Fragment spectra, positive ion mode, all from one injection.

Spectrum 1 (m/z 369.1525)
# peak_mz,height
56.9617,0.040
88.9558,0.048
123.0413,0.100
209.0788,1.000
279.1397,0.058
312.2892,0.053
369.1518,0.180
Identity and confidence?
Best ion formula, uncertain: C16H26NaO8+. RT 2.0 min.
Peaks: m/z 369.1518 C16H26NaO8+ (precursor); m/z 209.0788 C9H14NaO4+; m/z 123.0413 C5H8NaO2+

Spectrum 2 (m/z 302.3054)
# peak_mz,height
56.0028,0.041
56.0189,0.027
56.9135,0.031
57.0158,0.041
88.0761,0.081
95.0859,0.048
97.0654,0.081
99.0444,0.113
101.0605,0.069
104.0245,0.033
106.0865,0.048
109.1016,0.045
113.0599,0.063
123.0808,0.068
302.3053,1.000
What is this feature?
Composition C18H40NO2+; not identified further. RT 2.4 min.

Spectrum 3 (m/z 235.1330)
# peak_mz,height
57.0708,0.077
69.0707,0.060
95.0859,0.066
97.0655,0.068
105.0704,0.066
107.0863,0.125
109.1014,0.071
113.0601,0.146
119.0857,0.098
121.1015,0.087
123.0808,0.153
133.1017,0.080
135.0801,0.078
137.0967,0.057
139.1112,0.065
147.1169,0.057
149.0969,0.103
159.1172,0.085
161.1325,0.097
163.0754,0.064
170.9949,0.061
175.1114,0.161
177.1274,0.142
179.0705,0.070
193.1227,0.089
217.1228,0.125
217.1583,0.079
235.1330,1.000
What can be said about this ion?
C14H19O3+; most likely C14H18O3 as [M+H]+. No structure assigned. RT 2.4 min.
Peaks: m/z 235.1330 C14H19O3+ (precursor); m/z 217.1228 C14H17O2+ loss of H2O; m/z 193.1227 C12H17O2+ loss of C2H2O; m/z 179.0705 C10H11O3+ loss of C4H8; m/z 177.1274 C12H17O+ loss of C2H2O2; m/z 175.1114 C12H15O+ loss of C2H4O2; m/z 163.0754 C10H11O2+ loss of C4H8O; m/z 161.1325 C12H17+ loss of C2H2O3; m/z 159.1172 C12H15+ loss of C2H4O3; m/z 149.0969 C10H13O+ loss of C4H6O2; m/z 147.1169 C11H15+ loss of C3H4O3; m/z 139.1112 C9H15O+ loss of C5H4O2; m/z 137.0967 C9H13O+ loss of C5H6O2; m/z 135.0801 C9H11O+; m/z 133.1017 C10H13+; m/z 123.0808 C8H11O+; m/z 121.1015 C9H13+; m/z 119.0857 C9H11+; m/z 113.0601 C6H9O2+; m/z 109.1014 C8H13+; m/z 107.0863 C8H11+; m/z 105.0704 C8H9+; m/z 97.0655 C6H9O+; m/z 95.0859 C7H11+; m/z 69.0707 C5H9+; m/z 57.0708 C4H9+

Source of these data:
MS platform: Q Exactive
Study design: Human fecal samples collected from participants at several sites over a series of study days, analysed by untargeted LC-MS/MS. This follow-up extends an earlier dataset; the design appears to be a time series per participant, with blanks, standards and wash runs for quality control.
This injection: run type: blank; method: C18 RP-UHPLC, positive LC-MS/MS, Q Exactive
Data set: SEED - Hyperbaric Follow-Up Nov 2020
Tags: human, fecal
Accession: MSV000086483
